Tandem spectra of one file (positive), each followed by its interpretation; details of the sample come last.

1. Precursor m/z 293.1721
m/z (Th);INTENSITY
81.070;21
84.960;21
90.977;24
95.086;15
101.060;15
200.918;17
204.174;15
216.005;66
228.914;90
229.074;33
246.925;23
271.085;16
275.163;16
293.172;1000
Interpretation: Losses from the precursor: H2O to 275.163. Low-mass fragments fit 101.060 C5H9O2+, 95.086 C7H11+, 81.070 C6H9+. Eluted at 225 s.

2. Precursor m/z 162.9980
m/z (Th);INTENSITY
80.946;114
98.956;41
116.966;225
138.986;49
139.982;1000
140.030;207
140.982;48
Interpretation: Reads as inorganic or metal-containing ion. (p = 0.80). Eluted at 225 s.

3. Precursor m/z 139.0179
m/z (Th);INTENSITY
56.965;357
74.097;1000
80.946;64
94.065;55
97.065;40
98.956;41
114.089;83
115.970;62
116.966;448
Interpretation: Not annotated. Eluted at 226 s.

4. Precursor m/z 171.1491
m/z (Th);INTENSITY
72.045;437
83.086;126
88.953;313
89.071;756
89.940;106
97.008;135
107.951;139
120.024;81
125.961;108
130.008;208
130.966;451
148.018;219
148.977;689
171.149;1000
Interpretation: [M+H]+ of C9H18N2O; best candidate, uncertain: 3-Cyclohexyl-1,1-dimethylurea, CN(C)C(=O)NC1CCCCC1. Eluted at 226 s.

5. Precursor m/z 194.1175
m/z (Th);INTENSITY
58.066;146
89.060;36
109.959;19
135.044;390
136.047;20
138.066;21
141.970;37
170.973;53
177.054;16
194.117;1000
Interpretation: [M]+ of C11H16NO2; a weak lead is (4-carboxyphenyl)methyl-trimethylazanium, C[N+](C)(C)Cc1ccc(C(=O)O)cc1 or something close to it. (p = 0.51). Eluted at 227 s.
Assigned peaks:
- 194.117 = C11H16NO2+ (precursor)
- 135.044 = C8H7O2+
- 58.066 = C3H8N+
Structure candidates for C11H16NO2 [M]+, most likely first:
- (4-carboxyphenyl)methyl-trimethylazanium, C[N+](C)(C)Cc1ccc(C(=O)O)cc1, p=0.33
- (3-carboxyphenyl)methyl-trimethylazanium, C[N+](C)(C)Cc1cccc(C(=O)O)c1, p=0.06
- other, p=0.61

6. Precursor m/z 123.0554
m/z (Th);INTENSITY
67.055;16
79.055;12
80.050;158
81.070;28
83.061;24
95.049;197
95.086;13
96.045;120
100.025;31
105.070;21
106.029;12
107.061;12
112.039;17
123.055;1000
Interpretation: Composition C6H7N2O+; not identified further. Class: Pyridines and derivatives. (p = 1.00). Eluted at 228 s.
Assigned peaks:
- 123.055 = C6H7N2O+ (precursor)
- 106.029 = C6H4NO+
- 96.045 = C5H6NO+
- 80.050 = C5H6N+
- 67.055 = C5H7+

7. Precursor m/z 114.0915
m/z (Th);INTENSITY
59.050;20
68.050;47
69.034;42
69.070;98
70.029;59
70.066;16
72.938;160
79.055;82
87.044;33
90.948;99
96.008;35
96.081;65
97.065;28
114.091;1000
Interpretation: Ion formula probably C6H12NO+. (p = 0.74). Eluted at 228 s.
Assigned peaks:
- 114.091 = C6H12NO+ (precursor)
- 97.065 = C6H9O+
- 96.081 = C6H10N+
- 79.055 = C6H7+
- 70.066 = C4H8N+
- 70.029 = C3H4NO+
- 69.070 = C5H9+
- 69.034 = C4H5O+
- 68.050 = C4H6N+
- 59.050 = C3H7O+
Structure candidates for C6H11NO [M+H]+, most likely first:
- Caprolactam, OC1=NCCCCC1, p=0.24
- other, p=0.76

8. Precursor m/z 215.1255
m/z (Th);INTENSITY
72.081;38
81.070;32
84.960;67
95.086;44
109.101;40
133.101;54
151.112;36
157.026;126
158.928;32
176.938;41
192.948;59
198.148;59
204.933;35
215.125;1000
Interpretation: Ion formula probably C9H20NaO4+. The call may need more than this one scan. Eluted at 228 s.

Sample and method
MS platform: Q Exactive
Run type: standard
Method: C18 positive ESI Q Exactive Plus
Title: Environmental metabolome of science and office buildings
